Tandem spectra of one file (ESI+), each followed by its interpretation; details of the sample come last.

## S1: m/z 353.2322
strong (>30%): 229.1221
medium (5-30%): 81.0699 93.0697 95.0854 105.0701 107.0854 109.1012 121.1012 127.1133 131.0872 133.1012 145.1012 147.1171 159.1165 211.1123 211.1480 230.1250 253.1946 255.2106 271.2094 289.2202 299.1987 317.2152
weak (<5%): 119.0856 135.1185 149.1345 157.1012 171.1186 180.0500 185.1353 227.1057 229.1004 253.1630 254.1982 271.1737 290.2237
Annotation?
C20H33O5+; most likely C20H32O5 as [M+H]+. No structure assigned. Some main peaks are unassigned, so the spectrum may be mixed. RT = 3.1 min

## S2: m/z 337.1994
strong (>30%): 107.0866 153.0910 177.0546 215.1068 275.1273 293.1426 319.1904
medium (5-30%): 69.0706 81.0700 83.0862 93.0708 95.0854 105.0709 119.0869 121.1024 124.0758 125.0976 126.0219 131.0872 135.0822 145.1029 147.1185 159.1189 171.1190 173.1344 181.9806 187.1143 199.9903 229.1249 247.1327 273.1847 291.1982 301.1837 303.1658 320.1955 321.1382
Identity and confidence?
Tentative composition C19H29O5+. A better scan would help confirm this. RT = 3.2 min

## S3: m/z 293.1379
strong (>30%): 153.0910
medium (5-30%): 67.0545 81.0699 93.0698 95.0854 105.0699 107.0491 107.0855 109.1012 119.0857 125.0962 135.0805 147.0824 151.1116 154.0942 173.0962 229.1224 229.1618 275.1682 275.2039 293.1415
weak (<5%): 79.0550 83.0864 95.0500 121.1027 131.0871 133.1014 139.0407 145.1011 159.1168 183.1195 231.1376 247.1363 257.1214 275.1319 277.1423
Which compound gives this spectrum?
C16H21O5+; most likely C16H20O5 as [M+H]+. No structure assigned. Estimated probability 0.72. RT = 3.2 min.
Annotated peaks: 67.0545: C5H7+; 81.0699: C6H9+; 93.0698: C7H9+; 95.0854: C7H11+; 105.0699: C8H9+; 107.0491: C7H7O+; 107.0855: C8H11+; 109.1012: C8H13+; 119.0857: C9H11+; 125.0962: C8H13O+; 133.1014: C10H13+; 135.0805: C9H11O+; 145.1011: C11H13+; 151.1116: C10H15O+; 153.0910: C9H13O2+; 159.1168: C12H15+; 173.0962: C12H13O+; 229.1224: C15H17O2+ (loss of CH2O2 + H2O); 231.1376: C15H19O2+ (loss of CH2O3); 293.1415: C16H21O5+ (precursor)

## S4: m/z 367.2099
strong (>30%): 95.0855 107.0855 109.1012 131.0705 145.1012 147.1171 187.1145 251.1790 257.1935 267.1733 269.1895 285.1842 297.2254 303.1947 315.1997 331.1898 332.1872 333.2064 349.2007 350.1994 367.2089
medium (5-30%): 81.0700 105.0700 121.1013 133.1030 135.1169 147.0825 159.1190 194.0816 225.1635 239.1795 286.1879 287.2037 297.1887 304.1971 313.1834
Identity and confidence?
C18H32NaO6+; most likely C18H32O6 as [M+Na]+. No structure assigned. This ion alone may not settle the call. Estimated probability 0.89. RT = 3.1 min.
Annotated peaks: 81.0700: C6H9+; 95.0855: C7H11+; 105.0700: C8H9+; 107.0855: C8H11+; 109.1012: C8H13+; 121.1013: C9H13+; 131.0705: C6H11O3+; 135.1169: C10H15+; 145.1012: C11H13+; 147.1171: C11H15+; 225.1635: C17H21+; 303.1947: C17H28NaO3+ (loss of CH2O2 + H2O); 349.2007: C18H30NaO5+ (loss of H2O); 367.2089: C18H32NaO6+ (precursor)

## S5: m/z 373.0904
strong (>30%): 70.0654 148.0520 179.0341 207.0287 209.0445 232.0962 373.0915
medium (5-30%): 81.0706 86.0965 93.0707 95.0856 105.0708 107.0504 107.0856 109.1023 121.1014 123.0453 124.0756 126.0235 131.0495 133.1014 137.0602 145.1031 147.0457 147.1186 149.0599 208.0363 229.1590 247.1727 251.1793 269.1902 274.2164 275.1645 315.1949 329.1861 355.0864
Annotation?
Small ions: 133.1014 C10H13+, 121.1014 C9H13+, 109.1023 C8H13+, 107.0856 C8H11+, 105.0708 C8H9+, 95.0856 C7H11+, 93.0707 C7H9+, 86.0965 C5H12N+, 81.0706 C6H9+, 70.0654 C4H8N+. RT = 3.2 min

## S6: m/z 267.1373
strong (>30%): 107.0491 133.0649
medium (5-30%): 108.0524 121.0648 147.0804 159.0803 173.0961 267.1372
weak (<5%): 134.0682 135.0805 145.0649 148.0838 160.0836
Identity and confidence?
C18H19O2+; most likely C18H18O2 as [M+H]+. No structure assigned. Estimated probability 0.79. RT = 3.2 min.
Annotated peaks: 107.0491: C7H7O+; 121.0648: C8H9O+; 133.0649: C9H9O+; 147.0804: C10H11O+; 159.0803: C11H11O+; 173.0961: C12H13O+ (loss of C6H6O); 267.1372: C18H19O2+ (precursor)
Candidates for C18H18O2 [M+H]+, with the chance of each: 0.08 4b,5,6,10b,11,12-hexahydrochrysene-2,8-diol, Oc1ccc2c(c1)CCC1c3ccc(O)cc3CCC21; 0.05 Oc1ccc2c(c1)CCC1(C2)Cc2ccc(O)cc2C1; 0.04 Oc1ccc2c(c1)CC1(CC2)Cc2ccc(O)cc2C1; 0.83 something else

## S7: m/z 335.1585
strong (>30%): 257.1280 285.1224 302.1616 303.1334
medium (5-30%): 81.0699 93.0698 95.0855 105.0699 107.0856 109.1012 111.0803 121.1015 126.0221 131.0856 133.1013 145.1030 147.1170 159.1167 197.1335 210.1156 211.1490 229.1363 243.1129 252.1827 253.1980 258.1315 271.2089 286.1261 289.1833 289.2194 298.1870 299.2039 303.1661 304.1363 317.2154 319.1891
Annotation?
C17H23N2O5+; most likely C17H22N2O5 as [M+H]+. No structure assigned. A better scan would help confirm this. Estimated probability 0.89. RT = 3.1 min.
Annotated peaks: 81.0699: C6H9+; 93.0698: C7H9+; 95.0855: C7H11+; 105.0699: C8H9+; 107.0856: C8H11+; 109.1012: C8H13+; 111.0803: C7H11O+; 121.1015: C9H13+; 131.0856: C10H11+; 133.1013: C10H13+; 147.1170: C11H15+; 159.1167: C12H15+; 197.1335: C15H17+; 210.1156: C14H14N2+•; 211.1490: C16H19+; 243.1129: C14H15N2O2+ (loss of C3H8O3); 257.1280: C15H17N2O2+ (loss of C2H6O3); 285.1224: C16H17N2O3+ (loss of CH6O2); 303.1334: C16H19N2O4+ (loss of CH4O)

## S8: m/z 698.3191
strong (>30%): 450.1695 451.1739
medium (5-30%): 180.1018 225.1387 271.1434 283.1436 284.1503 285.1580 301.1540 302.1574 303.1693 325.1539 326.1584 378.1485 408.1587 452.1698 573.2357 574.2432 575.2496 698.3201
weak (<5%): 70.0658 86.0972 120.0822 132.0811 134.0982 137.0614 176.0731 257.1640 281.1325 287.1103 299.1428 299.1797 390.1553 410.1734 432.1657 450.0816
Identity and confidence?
C35H48N5O8S+; most likely C35H47N5O8S as [M+H]+. No structure assigned. Likely class: Tetrapyrroles and derivatives. Estimated probability 0.85. RT = 3.2 min.
Annotated peaks: 132.0811: C9H10N+; 180.1018: C10H14NO2+; 257.1640: C16H21N2O+; 303.1693: C17H23N2O3+; 408.1587: C19H26N3O5S+; 450.1695: C21H28N3O6S+; 452.1698: C25H26NO7+; 573.2357: C28H37N4O7S+; 698.3201: C35H48N5O8S+ (precursor)

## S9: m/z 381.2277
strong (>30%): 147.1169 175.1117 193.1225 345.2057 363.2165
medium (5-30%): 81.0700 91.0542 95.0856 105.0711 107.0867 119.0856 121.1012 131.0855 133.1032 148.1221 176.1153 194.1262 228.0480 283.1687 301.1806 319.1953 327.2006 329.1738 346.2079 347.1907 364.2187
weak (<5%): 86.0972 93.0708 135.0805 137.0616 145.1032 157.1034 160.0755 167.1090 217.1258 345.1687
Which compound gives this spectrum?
C21H33O6+; most likely C21H32O6 as [M+H]+. No structure assigned. Estimated probability 0.75. RT = 3.2 min.
Annotated peaks: 81.0700: C6H9+; 91.0542: C7H7+; 93.0708: C7H9+; 95.0856: C7H11+; 105.0711: C8H9+; 107.0867: C8H11+; 119.0856: C9H11+; 121.1012: C9H13+; 131.0855: C10H11+; 135.0805: C9H11O+; 147.1169: C11H15+; 175.1117: C12H15O+; 193.1225: C12H17O2+; 283.1687: C19H23O2+ (loss of C2H10O4); 301.1806: C19H25O3+ (loss of C2H8O3); 329.1738: C20H25O4+ (loss of CH8O2); 345.2057: C21H29O4+ (loss of 2 H2O); 363.2165: C21H31O5+ (loss of H2O)

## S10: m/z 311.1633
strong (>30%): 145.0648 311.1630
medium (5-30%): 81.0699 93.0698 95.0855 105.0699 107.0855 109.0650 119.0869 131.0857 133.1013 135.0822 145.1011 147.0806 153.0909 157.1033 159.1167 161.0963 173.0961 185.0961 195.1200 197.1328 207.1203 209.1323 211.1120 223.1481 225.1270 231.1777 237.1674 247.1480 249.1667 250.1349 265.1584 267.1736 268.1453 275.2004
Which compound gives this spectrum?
Tentative composition C20H23O3+. A better scan would help confirm this. Estimated probability 0.62. RT = 3.2 min.
Annotated peaks: 81.0699: C6H9+; 93.0698: C7H9+; 95.0855: C7H11+; 105.0699: C8H9+; 107.0855: C8H11+; 109.0650: C7H9O+; 131.0857: C10H11+; 133.1013: C10H13+; 145.0648: C10H9O+; 145.1011: C11H13+; 147.0806: C10H11O+; 153.0909: C9H13O2+; 159.1167: C12H15+; 161.0963: C11H13O+; 173.0961: C12H13O+; 185.0961: C13H13O+; 197.1328: C15H17+; 209.1323: C16H17+; 211.1120: C15H15O+; 223.1481: C17H19+ (loss of C3H4O3); 225.1270: C16H17O+ (loss of C4H6O2); 247.1480: C19H19+ (loss of CH2O2 + H2O); 250.1349: C18H18O+•; 265.1584: C19H21O+ (loss of CH2O2); 267.1736: C19H23O+ (loss of CO2); 268.1453: C18H20O2+•; 311.1630: C20H23O3+ (precursor)

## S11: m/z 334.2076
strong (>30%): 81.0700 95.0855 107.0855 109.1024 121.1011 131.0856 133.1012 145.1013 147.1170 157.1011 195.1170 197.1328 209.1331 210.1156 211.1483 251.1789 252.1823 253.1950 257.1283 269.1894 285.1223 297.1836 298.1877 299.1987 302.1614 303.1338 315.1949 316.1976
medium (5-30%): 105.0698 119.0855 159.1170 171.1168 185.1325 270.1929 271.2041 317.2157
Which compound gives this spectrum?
Tentative composition C20H29O4+. What was isolated is the M+1 isotope of that ion. Estimated probability 0.76. RT = 3.1 min

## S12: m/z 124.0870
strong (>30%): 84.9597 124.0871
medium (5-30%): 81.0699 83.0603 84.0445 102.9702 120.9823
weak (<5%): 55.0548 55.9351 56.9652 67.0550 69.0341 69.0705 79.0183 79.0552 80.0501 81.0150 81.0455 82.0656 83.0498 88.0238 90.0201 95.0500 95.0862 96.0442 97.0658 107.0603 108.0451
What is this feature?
Tentative composition C6H10N3+. RT = 3.2 min

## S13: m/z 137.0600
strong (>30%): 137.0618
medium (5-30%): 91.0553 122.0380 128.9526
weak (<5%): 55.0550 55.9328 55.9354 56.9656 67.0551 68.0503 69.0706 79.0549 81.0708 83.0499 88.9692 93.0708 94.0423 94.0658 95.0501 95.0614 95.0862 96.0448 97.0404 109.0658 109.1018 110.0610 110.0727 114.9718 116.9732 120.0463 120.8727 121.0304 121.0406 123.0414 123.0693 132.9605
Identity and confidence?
Losses from the precursor: CO to 109.0658, C2H2O to 95.0501, CO2 to 93.0708, CH2O2 to 91.0553. Small ions: 109.0658 C7H9O+, 97.0404 C4H5N2O+, 95.0614 C5H7N2+, 95.0501 C6H7O+, 93.0708 C7H9+, 91.0553 C7H7+, 83.0499 C5H7O+, 81.0708 C6H9+, 79.0549 C6H7+, 69.0706 C5H9+, 67.0551 C5H7+, 55.0550 C4H7+. RT = 3.2 min

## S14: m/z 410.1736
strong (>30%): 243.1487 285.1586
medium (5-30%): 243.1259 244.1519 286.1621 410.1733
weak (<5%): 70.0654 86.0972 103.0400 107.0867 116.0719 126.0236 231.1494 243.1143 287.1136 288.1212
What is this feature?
Tentative composition C19H28N3O5S+. Estimated probability 0.58. RT = 3.2 min.
Annotated peaks: 231.1494: C14H19N2O+; 243.1487: C15H19N2O+; 285.1586: C17H21N2O2+; 410.1733: C19H28N3O5S+ (precursor)

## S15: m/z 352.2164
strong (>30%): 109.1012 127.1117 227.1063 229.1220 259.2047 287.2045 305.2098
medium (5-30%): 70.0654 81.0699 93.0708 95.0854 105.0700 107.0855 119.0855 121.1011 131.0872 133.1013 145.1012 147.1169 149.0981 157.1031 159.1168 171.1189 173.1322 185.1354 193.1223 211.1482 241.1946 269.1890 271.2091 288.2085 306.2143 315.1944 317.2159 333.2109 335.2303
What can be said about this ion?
Tentative composition C16H34NO5S+. A better scan would help confirm this. RT = 3.2 min

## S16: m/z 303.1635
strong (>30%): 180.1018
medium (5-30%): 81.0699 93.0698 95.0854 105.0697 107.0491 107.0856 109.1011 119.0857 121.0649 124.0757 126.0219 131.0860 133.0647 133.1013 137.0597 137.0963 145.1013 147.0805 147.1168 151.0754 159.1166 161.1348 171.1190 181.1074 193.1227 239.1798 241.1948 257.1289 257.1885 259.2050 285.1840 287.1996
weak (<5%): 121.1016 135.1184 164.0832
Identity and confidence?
Small ions: 159.1166 C12H15+, 147.1168 C11H15+, 145.1013 C11H13+, 133.1013 C10H13+, 131.0860 C10H11+, 119.0857 C9H11+, 109.1011 C8H13+, 107.0856 C8H11+, 105.0697 C8H9+, 95.0854 C7H11+, 93.0698 C7H9+, 81.0699 C6H9+. RT = 3.2 min

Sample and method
Organism or sample type: Mus musculus
Instrument: Q-Exactive
Preparation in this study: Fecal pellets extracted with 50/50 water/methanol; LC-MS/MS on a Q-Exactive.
Setting: In chamber
Material: feces
Dose: 8 weeks
Treatment: intermittent hypoxia (IHH)
Time: collection 12
Extract: 50/50 water/methanol
Latitude and longitude as deposited: 32.84 N, 117.26 W
Genotype: LDLR knockout
Cage: 2
Medium: high-fat diet
Dataset: Mouse Fecal Metabolites
Tags: Mouse, Fecal, Feces
